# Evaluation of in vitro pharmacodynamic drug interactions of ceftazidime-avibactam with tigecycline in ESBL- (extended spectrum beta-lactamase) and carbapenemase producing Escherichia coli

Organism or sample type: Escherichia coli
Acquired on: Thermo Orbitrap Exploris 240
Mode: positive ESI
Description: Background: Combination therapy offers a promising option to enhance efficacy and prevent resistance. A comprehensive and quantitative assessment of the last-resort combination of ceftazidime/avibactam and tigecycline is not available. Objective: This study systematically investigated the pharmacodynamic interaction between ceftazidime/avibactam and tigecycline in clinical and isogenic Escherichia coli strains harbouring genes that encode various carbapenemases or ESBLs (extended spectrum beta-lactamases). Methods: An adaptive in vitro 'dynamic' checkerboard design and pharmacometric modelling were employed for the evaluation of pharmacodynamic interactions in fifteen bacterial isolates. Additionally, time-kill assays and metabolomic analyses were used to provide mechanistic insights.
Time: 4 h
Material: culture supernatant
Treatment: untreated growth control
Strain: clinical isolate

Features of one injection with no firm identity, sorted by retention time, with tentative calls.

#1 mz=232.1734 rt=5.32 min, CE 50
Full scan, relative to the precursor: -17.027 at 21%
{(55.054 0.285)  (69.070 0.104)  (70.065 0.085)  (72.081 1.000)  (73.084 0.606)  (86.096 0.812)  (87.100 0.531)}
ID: Tentatively ValylIsoleucine, CCC(C)C(NC(=O)C(N)C(C)C)C(=O)O or a related isomer (C11H22N2O3, [M+H]+). Likely class: Carboxylic acids and derivatives. The selected precursor is its M+1 isotope peak.

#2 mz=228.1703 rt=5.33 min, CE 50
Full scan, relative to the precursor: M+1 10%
{(69.070 0.031)  (70.065 1.000) [C4H8N+]  (71.068 0.513)  (72.081 0.032)  (84.081 0.038)  (85.084 0.023)  (86.096 0.167) [C5H12N+]  (87.100 0.118)  (116.071 0.148) [C5H10NO2+]  (117.074 0.108)  (213.149 0.081)}
ID: Likely formula C11H21N3O2 ([M+H]+, ion C11H22N3O2+).

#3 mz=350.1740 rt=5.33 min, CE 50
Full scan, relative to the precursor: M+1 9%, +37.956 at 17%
{(55.054 0.102) [C4H7+]  (56.049 0.278) [C3H6N+]  (58.065 0.067) [C3H8N+]  (72.081 0.831) [C4H10N+]  (74.060 0.465) [C3H8NO+]  (84.044 0.085) [C4H6NO+]  (97.096 0.047)  (101.070 0.290) [C4H9N2O+]  (104.052 0.049) [C4H10NS+]  (110.096 0.086) [C7H12N+]  (112.076 0.060) [C6H10NO+]  (128.107 0.216) [C7H14NO+]  (129.102 0.079) [C6H13N2O+]  (150.058 0.062) [C5H12NO2S+]  (173.128 1.000) [C8H17N2O2+]}
ID: Tentatively Thr-Val-Met, CSCCC(NC(=O)C(NC(=O)C(N)C(C)O)C(C)C)C(=O)O or a related isomer (C14H27N3O5S, [M+H]+). Likely class: Carboxylic acids and derivatives.
Chance of each structure for C14H27N3O5S [M+H]+: Thr-Val-Met, CSCCC(NC(=O)C(NC(=O)C(N)C(C)O)C(C)C)C(=O)O 0.68 | Val-Thr-Met, CSCCC(NC(=O)C(NC(=O)C(N)C(C)C)C(C)O)C(=O)O 0.05 | other 0.27

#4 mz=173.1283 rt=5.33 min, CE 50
{(42.034 0.150) [C2H4N+]  (43.054 0.108) [C3H7+]  (44.049 0.782) [C2H6N+]  (45.034 0.093) [C2H5O+]  (54.034 0.163) [C3H4N+]  (55.054 0.157) [C4H7+]  (56.050 0.401) [C3H6N+]  (56.949 0.072)  (58.065 0.247) [C3H8N+]  (60.044 0.666) [C2H6NO+]  (61.011 0.091)  (68.050 0.080) [C4H6N+]  (70.029 0.216) [C3H4NO+]  (70.065 0.158) [C4H8N+]  (71.073 0.088)  (72.044 0.143) [C3H6NO+]  (72.081 0.218) [C4H10N+]  (73.040 0.116) [C2H5N2O+]  (74.060 0.204) [C3H8NO+ loss of C5H9NO]  (84.044 0.203) [C4H6NO+ loss of C4H11NO]  (84.081 0.089) [C5H10N+ loss of C3H7NO2]  (86.096 0.921) [C5H12N+ loss of C3H5NO2]  (87.055 0.792) [C3H7N2O+ loss of C5H10O]  (101.071 0.194) [C4H9N2O+ loss of C4H8O]  (110.096 0.376) [C7H12N+ loss of CH5NO2]  (112.112 0.116) [C7H14N+ loss of CH3NO2]  (128.107 1.000) [C7H14NO+ loss of CH3NO]  (173.128 0.189) [C8H17N2O2+ (precursor)]}
ID: Likely formula C8H16N2O2 ([M+H]+, ion C8H17N2O2+).

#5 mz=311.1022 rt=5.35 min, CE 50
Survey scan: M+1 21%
{(70.065 0.040)  (94.065 0.045) [C6H8N+]  (110.060 0.062) [C6H8NO+]  (118.065 0.025)  (122.060 0.055) [C7H8NO+]  (130.065 0.100) [C9H8N+]  (146.060 0.059) [C9H8NO+]  (148.076 0.025)  (194.096 0.046) [C14H12N+]  (206.086 0.026)  (211.086 0.076) [C13H11N2O+]  (220.098 0.020)  (221.082 0.026)  (221.107 0.253) [C15H13N2+ loss of C2H2O4]  (222.092 0.092)  (222.116 0.025)  (239.117 0.138) [C15H15N2O+ loss of C2O3]  (249.103 0.050)  (267.059 0.024)  (267.075 0.031)  (267.113 1.000) [C16H15N2O2+ loss of CO2]  (311.103 0.263) [C17H15N2O4+ (precursor)]}
ID: Likely formula C17H14N2O4 ([M+H]+, ion C17H15N2O4+).

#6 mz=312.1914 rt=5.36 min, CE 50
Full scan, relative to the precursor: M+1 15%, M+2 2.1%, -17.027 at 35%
{(70.065 1.000) [C4H8N+]  (72.081 0.053) [C4H10N+]  (116.070 0.117) [C5H10NO2+]  (169.133 0.253) [C9H17N2O+]  (197.127 0.029)  (268.116 0.052)}
ID: Tentatively Pro-Val-Pro, CC(C)C(NC(=O)C1CCCN1)C(=O)N1CCCC1C(=O)O or a related isomer (C15H25N3O4, [M+H]+). Likely class: Carboxylic acids and derivatives.
Chance of each structure for C15H25N3O4 [M+H]+: Pro-Val-Pro, CC(C)C(NC(=O)C1CCCN1)C(=O)N1CCCC1C(=O)O 0.64 | Val-pro-pro, CC(C)C(N)C(=O)N1CCCC1C(=O)N1CCCC1C(=O)O 0.06 | other 0.30

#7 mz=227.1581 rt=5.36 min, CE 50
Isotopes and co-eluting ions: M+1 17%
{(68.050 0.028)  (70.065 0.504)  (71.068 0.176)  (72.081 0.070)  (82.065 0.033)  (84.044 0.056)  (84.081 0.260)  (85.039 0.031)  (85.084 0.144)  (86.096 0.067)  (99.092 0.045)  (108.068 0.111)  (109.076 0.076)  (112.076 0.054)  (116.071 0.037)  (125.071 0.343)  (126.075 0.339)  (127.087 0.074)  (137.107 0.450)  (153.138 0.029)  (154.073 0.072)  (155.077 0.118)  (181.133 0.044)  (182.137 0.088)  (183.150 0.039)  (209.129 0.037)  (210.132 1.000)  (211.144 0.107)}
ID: The ion is C11H20N3O2+. The selected precursor is its M+1 isotope peak.

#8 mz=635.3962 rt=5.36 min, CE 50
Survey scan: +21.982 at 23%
{(70.065 0.274) [C4H8N+]  (72.081 0.682) [C4H10N+]  (86.096 0.479) [C5H12N+]  (87.055 0.145) [C3H7N2O+]  (114.092 0.081) [C6H12NO+]  (132.102 0.068) [C6H14NO2+]  (159.113 1.000) [C7H15N2O2+]  (173.129 0.375) [C8H17N2O2+]  (187.108 0.257) [C8H15N2O3+]  (201.124 0.095)  (485.133 0.069)  (538.533 0.069)}
ID: Likely formula C14H27N3O5 ([2M+H]+, ion C28H55N6O10+). Another ion of the same compound would help confirm this.

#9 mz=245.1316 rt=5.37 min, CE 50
{(56.050 0.045) [C3H6N+]  (61.011 0.087) [C2H5S+]  (69.070 0.107) [C5H9+]  (70.065 0.059) [C4H8N+]  (71.085 0.028)  (86.096 1.000) [C5H12N+]  (104.053 0.045) [C4H10NS+]  (132.102 0.020)  (172.115 0.055) [C9H18NS+ loss of C2H3NO2]}
ID: Likely formula C11H20N2O2S ([M+H]+, ion C11H21N2O2S+). The spectrum may be mixed.
Chance of each structure for C11H20N2O2S [M+H]+: 3-butan-2-yl-6-(2-methylsulfanylethyl)piperazine-2,5-dione, CCC(C)C1NC(=O)C(CCSC)NC1=O (in silico) 0.08 | cyclo(L-leucyl-methionyl), CSCCC1NC(=O)C(CC(C)C)NC1=O 0.05 | other 0.87

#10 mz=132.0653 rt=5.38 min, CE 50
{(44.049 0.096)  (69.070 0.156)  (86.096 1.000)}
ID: The ion is C5H10NO3+. This scan alone may not settle the call. Some main peaks are unassigned, so the spectrum may be mixed. The spectrum may be mixed.

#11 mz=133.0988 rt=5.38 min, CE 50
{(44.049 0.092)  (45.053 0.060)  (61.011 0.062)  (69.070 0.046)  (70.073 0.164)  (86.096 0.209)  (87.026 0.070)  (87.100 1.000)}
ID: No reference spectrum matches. No confident formula. By mass alone: 86.096 C5H12N+, 44.049 C2H6N+. The spectrum may be mixed.

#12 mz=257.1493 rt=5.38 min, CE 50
{(70.065 1.000) [C4H8N+]  (72.081 0.037)  (84.081 0.068) [C5H10N+]  (98.060 0.362) [C5H8NO+]  (98.096 0.349) [C6H12N+]  (112.087 0.355)  (126.055 0.070) [C6H8NO2+]  (143.033 0.037)  (211.156 0.053)  (214.156 0.091)}
ID: Likely formula C12H20N2O4 ([M+H]+, ion C12H21N2O4+). Likely class: Carboxylic acids and derivatives. The spectrum may be mixed.
Chance of each structure for C12H20N2O4 [M+H]+: CCC(C)C(NC(=O)C1CCCN1C=O)C(=O)O (in silico) 0.08 | CC(C)CC(NC(=O)C1CCCN1C=O)C(=O)O (in silico) 0.07 | other 0.85

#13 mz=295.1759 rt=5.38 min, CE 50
{(56.049 0.050) [C3H6N+]  (69.070 0.070) [C5H9+]  (70.065 0.026)  (86.096 1.000) [C5H12N+]  (91.054 0.076) [C7H7+]  (95.060 0.173) [C5H7N2+]  (110.071 0.145) [C5H8N3+]  (112.112 0.147) [C7H14N+]  (119.049 0.051) [C8H7O+]  (123.044 0.045) [C7H7O2+]  (136.051 0.022)  (136.075 0.227) [C8H10NO+]  (136.087 0.041) [C7H10N3+]  (138.103 0.132) [C7H12N3+]  (156.077 0.053) [C6H10N3O2+]  (165.055 0.062) [C9H9O3+]  (182.080 0.034)  (249.135 0.021)  (249.172 0.026)}
ID: Ion formula probably C14H23N4O3+. Another ion of the same compound would help confirm this. The spectrum may be mixed.

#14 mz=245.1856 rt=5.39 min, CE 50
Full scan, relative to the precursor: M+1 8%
{(56.049 0.036)  (61.011 0.032)  (69.070 0.078) [C5H9+]  (70.065 0.058) [C4H8N+]  (86.096 1.000) [C5H12N+]  (98.060 0.022)  (132.102 0.024)  (181.098 0.024)}
ID: Tentatively H-Leu-Ile-OH, CCC(C)C(NC(=O)C(N)CC(C)C)C(=O)O or a related isomer (C12H24N2O3, [M+H]+). Likely class: Carboxylic acids and derivatives.

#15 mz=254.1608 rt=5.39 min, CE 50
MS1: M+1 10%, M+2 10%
{(70.065 0.299) [C4H8N+]  (97.076 0.041) [C5H9N2+]  (98.060 0.235) [C5H8NO+]  (122.097 0.050) [C8H12N+]  (125.071 0.269) [C6H9N2O+]  (166.134 0.039)  (167.118 0.348) [C9H15N2O+ loss of C2H5N3O]  (194.129 0.266) [C10H16N3O+ loss of CH4N2O]  (195.113 1.000) [C10H15N2O2+ loss of CH5N3]  (209.130 0.038)  (220.108 0.031)  (237.135 0.031)  (254.161 0.284) [C11H20N5O2+ (precursor)]}
ID: Tentatively Verpacamide A, NC(N)=NCCCC1NC(=O)C2CCCN2C1=O or a related isomer (C11H19N5O2, [M+H]+). Likely class: Carboxylic acids and derivatives.
Chance of each structure for C11H19N5O2 [M+H]+: Verpacamide A, NC(N)=NCCCC1NC(=O)C2CCCN2C1=O 0.59 | other 0.41

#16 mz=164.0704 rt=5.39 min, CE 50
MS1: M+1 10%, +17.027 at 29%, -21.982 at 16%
{(96.892 0.010)  (120.080 0.037) [C8H10N+ loss of CO2]  (136.039 0.012) [C7H6NO2+ loss of C2H4]  (136.075 0.021) [C8H10NO+ loss of CO]  (154.050 0.037)  (164.070 1.000) [C9H10NO2+ (precursor)]}
ID: The ion is C9H10NO2+.

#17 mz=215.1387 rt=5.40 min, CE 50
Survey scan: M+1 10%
{(70.065 1.000) [C4H8N+]  (72.081 0.074) [C4H10N+]  (116.070 0.059) [C5H10NO2+ loss of C5H9NO]  (215.139 0.037) [C10H19N2O3+ (precursor)]}
ID: Likely H-Pro-Val-OH, CC(C)C(NC(=O)C1CCCN1)C(=O)O or a close isomer (C10H18N2O3, [M+H]+). Likely class: Carboxylic acids and derivatives.
Chance of each structure for C10H18N2O3 [M+H]+: H-Pro-Val-OH, CC(C)C(NC(=O)C1CCCN1)C(=O)O 0.78 | other 0.22

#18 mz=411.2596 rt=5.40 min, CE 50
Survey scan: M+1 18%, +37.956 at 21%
{(70.065 1.000) [C4H8N+]  (72.081 0.264) [C4H10N+]  (116.070 0.177) [C5H10NO2+]  (171.149 0.038)  (213.123 0.419) [C10H17N2O3+]}
ID: Tentatively CC(C)C(N)C(=O)NC(C(=O)N1CCCC1C(=O)N1CCCC1C(=O)O)C(C)C or a related isomer (C20H34N4O5, [M+H]+). Likely class: Polypeptides.
Chance of each structure for C20H34N4O5 [M+H]+: CC(C)C(N)C(=O)NC(C(=O)N1CCCC1C(=O)N1CCCC1C(=O)O)C(C)C 0.56 | other 0.44

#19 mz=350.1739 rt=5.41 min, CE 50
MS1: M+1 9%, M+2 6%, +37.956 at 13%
{(55.054 0.061) [C4H7+]  (56.049 0.166) [C3H6N+]  (58.065 0.079) [C3H8N+]  (72.081 0.809) [C4H10N+]  (74.060 0.434) [C3H8NO+]  (81.935 0.041)  (84.044 0.062) [C4H6NO+]  (101.071 0.241) [C4H9N2O+]  (110.097 0.070) [C7H12N+]  (128.106 0.188) [C7H14NO+]  (129.102 0.062) [C6H13N2O+]  (133.031 0.045) [C5H9O2S+]  (150.058 0.044) [C5H12NO2S+]  (155.117 0.057) [C8H15N2O+]  (173.128 1.000) [C8H17N2O2+]}
ID: Tentatively Thr-Val-Met, CSCCC(NC(=O)C(NC(=O)C(N)C(C)O)C(C)C)C(=O)O or a related isomer (C14H27N3O5S, [M+H]+). Likely class: Carboxylic acids and derivatives.
Chance of each structure for C14H27N3O5S [M+H]+: Thr-Val-Met, CSCCC(NC(=O)C(NC(=O)C(N)C(C)O)C(C)C)C(=O)O 0.68 | Val-Thr-Met, CSCCC(NC(=O)C(NC(=O)C(N)C(C)C)C(C)O)C(=O)O 0.05 | other 0.27
